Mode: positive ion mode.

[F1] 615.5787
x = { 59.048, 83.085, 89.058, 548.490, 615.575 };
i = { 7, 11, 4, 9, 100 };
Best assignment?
Composition C38H76N2NaO2+; not identified further. This ion alone may not settle the call. Eluted at 24.8 min.

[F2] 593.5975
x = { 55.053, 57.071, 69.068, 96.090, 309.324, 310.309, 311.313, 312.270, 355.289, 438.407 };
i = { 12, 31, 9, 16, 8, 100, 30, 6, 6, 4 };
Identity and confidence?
Best ion formula, uncertain: C38H77N2O2+. This scan alone may not settle the call. Eluted at 24.8 min.

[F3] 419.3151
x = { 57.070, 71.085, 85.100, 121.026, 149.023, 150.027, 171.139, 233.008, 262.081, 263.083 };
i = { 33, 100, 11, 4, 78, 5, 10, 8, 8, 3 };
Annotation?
C26H43O4+; most likely C26H42O4 as [M+H]+. No structure assigned. Likely class: Benzene and substituted derivatives. This scan alone may not settle the call. (p = 0.85). Eluted at 24.8 min.
Possible structures for C26H42O4 [M+H]+ (probability): Diisononyl phthalate, CC(C)CCCCCCOC(=O)c1ccccc1C(=O)OCCCCCCC(C)C: 13%; Octyl decyl phthalate, CCCCCCCCCCOC(=O)c1ccccc1C(=O)OCCCCCCCC: 5%; CC(C)CCCCCCCOC(=O)c1ccccc1C(=O)OCCCCCC(C)C: 4%; 2-O-(8-methylnonyl) 1-O-octyl benzene-1,2-dicarboxylate, CCCCCCCCOC(=O)c1ccccc1C(=O)OCCCCCCCC(C)C: 3%; Dinonyl phthalate, CCCCCCCCCOC(=O)c1ccccc1C(=O)OCCCCCCCCC: 3%; other: 72%
Annotated peaks: 57.070 = C4H9+; 71.085 = C5H11+; 149.023 = C8H5O3+

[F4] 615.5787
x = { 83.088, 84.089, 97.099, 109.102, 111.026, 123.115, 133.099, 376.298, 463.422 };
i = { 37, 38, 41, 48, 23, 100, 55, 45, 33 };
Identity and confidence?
Composition C38H76N2NaO2+; not identified further. This ion alone may not settle the call. Eluted at 24.8 min.

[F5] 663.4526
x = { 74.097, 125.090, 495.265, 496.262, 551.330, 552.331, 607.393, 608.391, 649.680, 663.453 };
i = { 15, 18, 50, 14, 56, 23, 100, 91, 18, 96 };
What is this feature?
Composition C42H64O4P+; not identified further. This scan alone may not settle the call. Eluted at 24.8 min.

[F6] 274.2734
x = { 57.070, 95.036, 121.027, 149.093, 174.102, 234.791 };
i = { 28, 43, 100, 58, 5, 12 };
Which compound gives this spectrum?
Composition C16H36NO2+; not identified further. This scan alone may not settle the call. Some main peaks are unassigned, so the spectrum may be mixed. Eluted at 24.9 min.

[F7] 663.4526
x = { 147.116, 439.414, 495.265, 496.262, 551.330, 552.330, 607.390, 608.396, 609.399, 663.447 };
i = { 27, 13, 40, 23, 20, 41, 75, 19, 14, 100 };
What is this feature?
Neutral losses: C4H8 to 607.390. Low-mass fragments fit 147.116 C11H15+. Eluted at 24.8 min.

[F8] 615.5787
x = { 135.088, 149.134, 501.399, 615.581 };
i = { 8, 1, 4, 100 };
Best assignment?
Composition C38H76N2NaO2+; not identified further. This ion alone may not settle the call. Eluted at 24.8 min.

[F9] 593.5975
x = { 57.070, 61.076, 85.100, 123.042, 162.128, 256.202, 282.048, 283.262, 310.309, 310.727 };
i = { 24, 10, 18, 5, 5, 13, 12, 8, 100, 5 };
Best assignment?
Likely CCCCCCCCCCCCCCCCCC(=O)NCCNC(=O)CCCCCCCCCCCCCCCCC or a close isomer (C38H76N2O2, [M+H]+). (p = 0.72). Eluted at 24.9 min.
Possible structures for C38H76N2O2 [M+H]+ (probability): CCCCCCCCCCCCCCCCCC(=O)NCCNC(=O)CCCCCCCCCCCCCCCCC: 72%; other: 28%
Annotated peaks: 57.070 = C4H9+; 61.076 = C2H9N2+; 85.100 = C6H13+; 162.128 = C11H16N+; 283.262 = C18H35O2+; 310.309 = C20H40NO+

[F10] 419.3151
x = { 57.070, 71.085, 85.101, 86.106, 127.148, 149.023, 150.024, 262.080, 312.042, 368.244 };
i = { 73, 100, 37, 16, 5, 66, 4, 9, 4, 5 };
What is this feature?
Formula candidates: C26H43O4+, score 0.90. If right, neutral C26H42O4, [M+H]+. If C26H43O4+: fragments: 149.023 C8H5O3+, 127.148 C9H19+, 85.101 C6H13+, 71.085 C5H11+, 57.070 C4H9+. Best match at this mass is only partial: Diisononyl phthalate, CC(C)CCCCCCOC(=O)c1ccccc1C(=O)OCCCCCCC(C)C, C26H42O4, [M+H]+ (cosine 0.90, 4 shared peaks). Eluted at 24.8 min.

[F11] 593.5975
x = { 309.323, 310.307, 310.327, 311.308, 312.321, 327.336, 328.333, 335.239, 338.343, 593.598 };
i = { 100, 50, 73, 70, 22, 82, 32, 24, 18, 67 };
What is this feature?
C38H77N2O2+; most likely C38H76N2O2 as [M+H]+. No structure assigned. Eluted at 24.9 min.

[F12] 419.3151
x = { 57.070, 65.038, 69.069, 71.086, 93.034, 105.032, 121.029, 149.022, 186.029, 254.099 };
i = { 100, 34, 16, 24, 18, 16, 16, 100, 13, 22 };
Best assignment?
C26H43O4+; most likely C26H42O4 as [M+H]+. No structure assigned. Likely class: Benzene and substituted derivatives. This scan alone may not settle the call. (p = 0.91). Eluted at 24.8 min.
Possible structures for C26H42O4 [M+H]+ (probability): Diisononyl phthalate, CC(C)CCCCCCOC(=O)c1ccccc1C(=O)OCCCCCCC(C)C: 16%; Octyl decyl phthalate, CCCCCCCCCCOC(=O)c1ccccc1C(=O)OCCCCCCCC: 4%; 2-(16-methylheptadecoxycarbonyl)benzoic acid, CC(C)CCCCCCCCCCCCCCCOC(=O)c1ccccc1C(=O)O: 4%; other: 76%
Annotated peaks: 57.070 = C4H9+; 65.038 = C5H5+; 71.086 = C5H11+; 93.034 = C6H5O+; 105.032 = C7H5O+; 121.029 = C7H5O2+

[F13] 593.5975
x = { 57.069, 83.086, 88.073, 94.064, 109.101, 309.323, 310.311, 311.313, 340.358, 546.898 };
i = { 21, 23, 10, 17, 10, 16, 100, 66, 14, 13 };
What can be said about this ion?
Best ion formula, uncertain: C38H77N2O2+. This scan alone may not settle the call. Eluted at 24.8 min.

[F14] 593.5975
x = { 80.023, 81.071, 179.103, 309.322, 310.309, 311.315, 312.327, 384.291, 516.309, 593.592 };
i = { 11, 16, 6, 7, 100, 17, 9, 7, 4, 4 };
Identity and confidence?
Tentatively CCCCCCCCCCCCCCCCCC(=O)NCCNC(=O)CCCCCCCCCCCCCCCCC or a related isomer (C38H76N2O2, [M+H]+). This scan alone may not settle the call. (p = 0.66). Eluted at 24.9 min.
Possible structures for C38H76N2O2 [M+H]+ (probability): CCCCCCCCCCCCCCCCCC(=O)NCCNC(=O)CCCCCCCCCCCCCCCCC: 66%; other: 34%
Annotated peaks: 81.071 = C6H9+; 310.309 = C20H40NO+; 593.592 = C38H77N2O2+ (precursor)

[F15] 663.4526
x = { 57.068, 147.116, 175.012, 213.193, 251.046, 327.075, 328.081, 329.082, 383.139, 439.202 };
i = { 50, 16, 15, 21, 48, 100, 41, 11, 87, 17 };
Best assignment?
Composition C42H64O4P+; not identified further. This scan alone may not settle the call. Eluted at 24.8 min.

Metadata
Species: Tolypocladium inflatum
Mass spectrometer: 6545 Q-TOF LC/MS
Preparation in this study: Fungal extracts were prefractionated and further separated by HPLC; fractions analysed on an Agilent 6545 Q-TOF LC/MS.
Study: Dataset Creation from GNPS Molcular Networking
